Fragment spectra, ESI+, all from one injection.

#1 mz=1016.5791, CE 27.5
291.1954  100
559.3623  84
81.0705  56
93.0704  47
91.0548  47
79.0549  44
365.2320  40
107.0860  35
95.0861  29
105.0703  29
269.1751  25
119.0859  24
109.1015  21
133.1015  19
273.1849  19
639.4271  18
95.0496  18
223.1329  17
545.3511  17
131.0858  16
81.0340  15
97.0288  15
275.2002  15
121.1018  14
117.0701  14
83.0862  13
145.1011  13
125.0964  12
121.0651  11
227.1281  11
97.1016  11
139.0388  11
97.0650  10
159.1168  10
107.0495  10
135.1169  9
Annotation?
Best ion formula, uncertain: C51H86NO19+.
Peak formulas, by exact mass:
- 79.0549: C6H7+
- 81.0340: C5H5O+
- 81.0705: C6H9+
- 83.0862: C6H11+
- 91.0548: C7H7+
- 93.0704: C7H9+
- 95.0496: C6H7O+
- 95.0861: C7H11+
- 97.0288: C5H5O2+
- 97.0650: C6H9O+
- 97.1016: C7H13+
- 105.0703: C8H9+
- 107.0495: C7H7O+
- 107.0860: C8H11+
- 109.1015: C8H13+
- 117.0701: C9H9+
- 119.0859: C9H11+
- 121.0651: C8H9O+
- 121.1018: C9H13+
- 125.0964: C8H13O+
- 131.0858: C10H11+
- 133.1015: C10H13+
- 135.1169: C10H15+
- 139.0388: C7H7O3+
- 145.1011: C11H13+
- 159.1168: C12H15+
- 223.1329: C13H19O3+
- 227.1281: C12H19O4+
- 269.1751: C15H25O4+
- 273.1849: C18H25O2+
- 275.2002: C18H27O2+
- 291.1954: C18H27O3+
- 365.2320: C21H33O5+
- 559.3623: C33H51O7+
- 639.4271: C39H59O7+

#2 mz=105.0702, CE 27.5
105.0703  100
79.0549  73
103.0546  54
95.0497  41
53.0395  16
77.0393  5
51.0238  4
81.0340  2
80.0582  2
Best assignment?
Ion formula C8H9+; adduct and structure open.

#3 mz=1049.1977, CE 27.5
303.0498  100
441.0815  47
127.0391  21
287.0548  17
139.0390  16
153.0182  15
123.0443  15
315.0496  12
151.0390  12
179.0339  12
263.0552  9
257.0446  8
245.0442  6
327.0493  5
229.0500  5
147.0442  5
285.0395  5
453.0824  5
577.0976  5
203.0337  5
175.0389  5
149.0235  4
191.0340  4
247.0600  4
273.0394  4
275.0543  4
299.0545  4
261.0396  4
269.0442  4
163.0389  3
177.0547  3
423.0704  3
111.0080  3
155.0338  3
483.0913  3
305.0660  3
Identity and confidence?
Fragments with one fitting formula: 139.0390 C7H7O3+, 127.0391 C6H7O3+, 123.0443 C7H7O2+.

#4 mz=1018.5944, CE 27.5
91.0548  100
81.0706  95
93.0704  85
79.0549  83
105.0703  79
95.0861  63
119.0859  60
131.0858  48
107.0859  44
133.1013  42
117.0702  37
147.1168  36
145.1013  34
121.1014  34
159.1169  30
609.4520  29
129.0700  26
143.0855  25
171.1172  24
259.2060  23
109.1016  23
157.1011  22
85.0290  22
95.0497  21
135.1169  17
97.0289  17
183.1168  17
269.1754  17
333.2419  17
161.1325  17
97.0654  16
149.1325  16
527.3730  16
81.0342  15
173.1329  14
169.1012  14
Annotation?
Fragments with one fitting formula: 173.1329 C13H17+, 171.1172 C13H15+, 169.1012 C13H13+, 161.1325 C12H17+, 159.1169 C12H15+, 157.1011 C12H13+, 149.1325 C11H17+, 147.1168 C11H15+, 145.1013 C11H13+, 143.0855 C11H11+, 135.1169 C10H15+, 133.1013 C10H13+, 131.0858 C10H11+, 129.0700 C10H9+, 121.1014 C9H13+, 119.0859 C9H11+, 117.0702 C9H9+, 109.1016 C8H13+, 107.0859 C8H11+, 105.0703 C8H9+, 97.0289 C5H5O2+, 95.0861 C7H11+, 95.0497 C6H7O+.

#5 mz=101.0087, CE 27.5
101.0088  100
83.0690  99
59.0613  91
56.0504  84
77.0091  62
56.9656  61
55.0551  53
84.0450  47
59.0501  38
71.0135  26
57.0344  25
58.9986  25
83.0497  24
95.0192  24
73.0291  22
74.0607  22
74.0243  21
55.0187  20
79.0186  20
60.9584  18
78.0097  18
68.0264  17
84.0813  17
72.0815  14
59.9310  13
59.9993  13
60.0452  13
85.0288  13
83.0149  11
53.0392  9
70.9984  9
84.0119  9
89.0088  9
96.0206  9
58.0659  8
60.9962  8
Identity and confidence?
Mass differences fit C2H2O to 58.9986.

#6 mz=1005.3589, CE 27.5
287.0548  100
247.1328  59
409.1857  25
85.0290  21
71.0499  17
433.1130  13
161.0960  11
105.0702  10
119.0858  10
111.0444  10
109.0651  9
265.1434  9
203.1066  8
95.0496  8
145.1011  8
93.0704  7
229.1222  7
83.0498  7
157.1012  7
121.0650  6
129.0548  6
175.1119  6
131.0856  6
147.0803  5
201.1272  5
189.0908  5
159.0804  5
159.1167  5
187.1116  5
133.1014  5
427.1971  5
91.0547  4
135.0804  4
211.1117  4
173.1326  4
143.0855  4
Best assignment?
Fragments with one fitting formula: 157.1012 C12H13+, 145.1011 C11H13+, 131.0856 C10H11+, 129.0548 C6H9O3+, 121.0650 C8H9O+, 119.0858 C9H11+, 111.0444 C6H7O2+, 109.0651 C7H9O+, 105.0702 C8H9+, 95.0496 C6H7O+, 93.0704 C7H9+.

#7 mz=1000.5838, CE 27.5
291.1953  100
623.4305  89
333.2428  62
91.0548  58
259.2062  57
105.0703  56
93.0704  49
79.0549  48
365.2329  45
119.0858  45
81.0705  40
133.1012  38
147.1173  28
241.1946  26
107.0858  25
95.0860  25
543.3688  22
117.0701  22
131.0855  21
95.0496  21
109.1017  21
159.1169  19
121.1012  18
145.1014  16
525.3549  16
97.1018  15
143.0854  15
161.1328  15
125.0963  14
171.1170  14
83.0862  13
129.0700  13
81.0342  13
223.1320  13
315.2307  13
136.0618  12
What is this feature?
Fragments with one fitting formula: 171.1170 C13H15+, 161.1328 C12H17+, 159.1169 C12H15+, 147.1173 C11H15+, 145.1014 C11H13+, 143.0854 C11H11+, 136.0618 C5H6N5+, 133.1012 C10H13+, 131.0855 C10H11+, 129.0700 C10H9+, 125.0963 C8H13O+, 121.1012 C9H13+, 119.0858 C9H11+, 117.0701 C9H9+, 109.1017 C8H13+, 107.0858 C8H11+, 105.0703 C8H9+, 95.0860 C7H11+, 95.0496 C6H7O+, 93.0704 C7H9+.

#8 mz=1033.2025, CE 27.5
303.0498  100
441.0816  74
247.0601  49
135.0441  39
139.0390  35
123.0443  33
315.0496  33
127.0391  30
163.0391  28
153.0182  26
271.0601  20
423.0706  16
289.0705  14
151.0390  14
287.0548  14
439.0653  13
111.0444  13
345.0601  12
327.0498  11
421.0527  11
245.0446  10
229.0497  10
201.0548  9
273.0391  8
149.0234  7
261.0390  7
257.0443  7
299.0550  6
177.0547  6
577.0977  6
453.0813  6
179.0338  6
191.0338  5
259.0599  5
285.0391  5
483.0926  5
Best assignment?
Fragments with one fitting formula: 139.0390 C7H7O3+, 127.0391 C6H7O3+, 123.0443 C7H7O2+, 111.0444 C6H7O2+.

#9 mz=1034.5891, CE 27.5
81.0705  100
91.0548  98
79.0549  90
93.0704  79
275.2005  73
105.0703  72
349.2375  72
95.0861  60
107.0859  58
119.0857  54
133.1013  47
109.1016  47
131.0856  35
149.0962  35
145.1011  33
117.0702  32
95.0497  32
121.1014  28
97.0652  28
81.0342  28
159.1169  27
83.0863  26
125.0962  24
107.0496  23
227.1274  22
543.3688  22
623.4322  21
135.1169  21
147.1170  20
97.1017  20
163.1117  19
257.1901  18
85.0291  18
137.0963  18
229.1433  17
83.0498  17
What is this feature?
Fragments with one fitting formula: 163.1117 C11H15O+, 159.1169 C12H15+, 149.0962 C10H13O+, 147.1170 C11H15+, 145.1011 C11H13+, 137.0963 C9H13O+, 135.1169 C10H15+, 133.1013 C10H13+, 131.0856 C10H11+, 125.0962 C8H13O+, 121.1014 C9H13+, 119.0857 C9H11+, 117.0702 C9H9+, 109.1016 C8H13+, 107.0859 C8H11+, 107.0496 C7H7O+, 105.0703 C8H9+, 97.1017 C7H13+, 97.0652 C6H9O+, 95.0861 C7H11+, 95.0497 C6H7O+, 93.0704 C7H9+, 91.0548 C7H7+. Often a marker: 91.0548 (benzyl or tropylium); isomers are possible.

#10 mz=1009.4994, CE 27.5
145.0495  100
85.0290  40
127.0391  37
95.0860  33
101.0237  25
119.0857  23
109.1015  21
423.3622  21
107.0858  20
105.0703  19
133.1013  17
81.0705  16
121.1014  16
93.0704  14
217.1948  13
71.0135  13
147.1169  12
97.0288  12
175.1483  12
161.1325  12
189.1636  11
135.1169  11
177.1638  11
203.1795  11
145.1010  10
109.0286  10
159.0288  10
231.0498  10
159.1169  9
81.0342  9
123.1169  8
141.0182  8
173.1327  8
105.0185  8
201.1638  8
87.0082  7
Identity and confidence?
Fragments with one fitting formula: 173.1327 C13H17+, 161.1325 C12H17+, 159.1169 C12H15+, 159.0288 C6H7O5+, 147.1169 C11H15+, 145.1010 C11H13+, 145.0495 C6H9O4+, 141.0182 C6H5O4+, 135.1169 C10H15+, 133.1013 C10H13+, 127.0391 C6H7O3+, 123.1169 C9H15+, 121.1014 C9H13+, 119.0857 C9H11+, 109.1015 C8H13+, 109.0286 C6H5O2+, 107.0858 C8H11+, 105.0703 C8H9+, 105.0185 C3H5O4+, 101.0237 C4H5O3+, 97.0288 C5H5O2+, 95.0860 C7H11+, 93.0704 C7H9+, 87.0082 C3H3O3+.

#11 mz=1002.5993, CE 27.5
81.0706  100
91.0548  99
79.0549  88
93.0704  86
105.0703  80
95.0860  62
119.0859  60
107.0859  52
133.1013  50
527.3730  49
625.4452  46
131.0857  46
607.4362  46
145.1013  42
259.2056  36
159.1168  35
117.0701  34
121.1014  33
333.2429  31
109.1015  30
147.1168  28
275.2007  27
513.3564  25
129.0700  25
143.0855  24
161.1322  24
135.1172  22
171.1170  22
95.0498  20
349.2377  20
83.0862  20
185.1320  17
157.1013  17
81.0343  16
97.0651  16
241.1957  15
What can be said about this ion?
Best ion formula, uncertain: C51H88NO18+.
Peak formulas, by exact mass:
- 79.0549: C6H7+
- 81.0343: C5H5O+
- 81.0706: C6H9+
- 83.0862: C6H11+
- 91.0548: C7H7+
- 93.0704: C7H9+
- 95.0498: C6H7O+
- 95.0860: C7H11+
- 97.0651: C6H9O+
- 105.0703: C8H9+
- 107.0859: C8H11+
- 109.1015: C8H13+
- 117.0701: C9H9+
- 119.0859: C9H11+
- 121.1014: C9H13+
- 129.0700: C10H9+
- 131.0857: C10H11+
- 133.1013: C10H13+
- 135.1172: C10H15+
- 143.0855: C11H11+
- 145.1013: C11H13+
- 147.1168: C11H15+
- 157.1013: C12H13+
- 159.1168: C12H15+
- 161.1322: C12H17+
- 171.1170: C13H15+
- 185.1320: C14H17+
- 241.1957: C18H25+
- 259.2056: C18H27O+
- 275.2007: C18H27O2+
- 333.2429: C21H33O3+
- 349.2377: C21H33O4+
- 513.3564: C32H49O5+
- 625.4452: C39H61O6+

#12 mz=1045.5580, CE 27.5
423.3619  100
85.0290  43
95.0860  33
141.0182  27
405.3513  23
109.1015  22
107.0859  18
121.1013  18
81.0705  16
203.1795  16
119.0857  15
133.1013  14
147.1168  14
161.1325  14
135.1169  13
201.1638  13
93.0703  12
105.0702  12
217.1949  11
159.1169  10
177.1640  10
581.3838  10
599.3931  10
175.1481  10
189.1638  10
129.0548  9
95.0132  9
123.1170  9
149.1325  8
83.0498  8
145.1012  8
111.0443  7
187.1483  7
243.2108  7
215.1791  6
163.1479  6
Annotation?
C52H85O21+; most likely C52H84O21 as [M+H]+. No structure assigned.
Peak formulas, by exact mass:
- 81.0705: C6H9+
- 83.0498: C5H7O+
- 85.0290: C4H5O2+
- 93.0703: C7H9+
- 95.0132: C5H3O2+
- 95.0860: C7H11+
- 105.0702: C8H9+
- 107.0859: C8H11+
- 109.1015: C8H13+
- 111.0443: C6H7O2+
- 119.0857: C9H11+
- 121.1013: C9H13+
- 123.1170: C9H15+
- 129.0548: C6H9O3+
- 133.1013: C10H13+
- 135.1169: C10H15+
- 141.0182: C6H5O4+
- 145.1012: C11H13+
- 147.1168: C11H15+
- 149.1325: C11H17+
- 159.1169: C12H15+
- 161.1325: C12H17+
- 163.1479: C12H19+
- 175.1481: C13H19+
- 177.1640: C13H21+
- 187.1483: C14H19+
- 189.1638: C14H21+
- 201.1638: C15H21+
- 203.1795: C15H23+
- 215.1791: C16H23+
- 217.1949: C16H25+
- 243.2108: C18H27+
- 405.3513: C30H45+
- 423.3619: C30H47O+
- 581.3838: C36H53O6+
- 599.3931: C36H55O7+

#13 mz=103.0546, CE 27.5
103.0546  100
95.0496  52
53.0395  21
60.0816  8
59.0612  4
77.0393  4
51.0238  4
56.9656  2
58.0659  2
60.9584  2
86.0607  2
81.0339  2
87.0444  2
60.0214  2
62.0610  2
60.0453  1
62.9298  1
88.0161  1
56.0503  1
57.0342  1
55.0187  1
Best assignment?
Best ion formula, uncertain: C8H7+. This spectrum alone may not be enough to confirm it.

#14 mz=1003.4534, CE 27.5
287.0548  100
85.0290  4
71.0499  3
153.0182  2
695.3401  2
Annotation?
Best ion formula, uncertain: C51H71O20+.
Peak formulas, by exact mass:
- 287.0548: C15H11O6+

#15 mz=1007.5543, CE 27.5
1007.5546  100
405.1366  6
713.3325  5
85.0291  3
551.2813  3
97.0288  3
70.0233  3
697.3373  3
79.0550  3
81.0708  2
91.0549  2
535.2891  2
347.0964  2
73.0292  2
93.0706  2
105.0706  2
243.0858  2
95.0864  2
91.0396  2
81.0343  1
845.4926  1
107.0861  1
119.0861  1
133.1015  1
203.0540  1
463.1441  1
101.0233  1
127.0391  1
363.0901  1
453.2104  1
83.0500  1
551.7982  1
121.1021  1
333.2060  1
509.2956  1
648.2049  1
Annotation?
Best ion formula, uncertain: C51H84NaO18+.
Peak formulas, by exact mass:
- 73.0292: C3H5O2+
- 79.0550: C6H7+
- 81.0343: C5H5O+
- 81.0708: C6H9+
- 83.0500: C5H7O+
- 85.0291: C4H5O2+
- 91.0396: C3H7O3+
- 91.0549: C7H7+
- 93.0706: C7H9+
- 95.0864: C7H11+
- 97.0288: C5H5O2+
- 101.0233: C4H5O3+
- 105.0706: C8H9+
- 107.0861: C8H11+
- 119.0861: C9H11+
- 121.1021: C9H13+
- 127.0391: C6H7O3+
- 133.1015: C10H13+
- 243.0858: C11H15O6+
- 333.2060: C20H29O4+
- 347.0964: C14H19O10+
- 363.0901: C12H20NaO11+
- 405.1366: C15H26NaO11+
- 453.2104: C21H34NaO9+
- 463.1441: C19H27O13+
- 509.2956: C24H45O11+
- 1007.5546: C51H84NaO18+ precursor

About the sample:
Source given for the study: Indigofera bungeana
MS platform: Q Exactive
Project: Reference metabolome of Indigofera bungeana, several tissues, redundant spectra removed
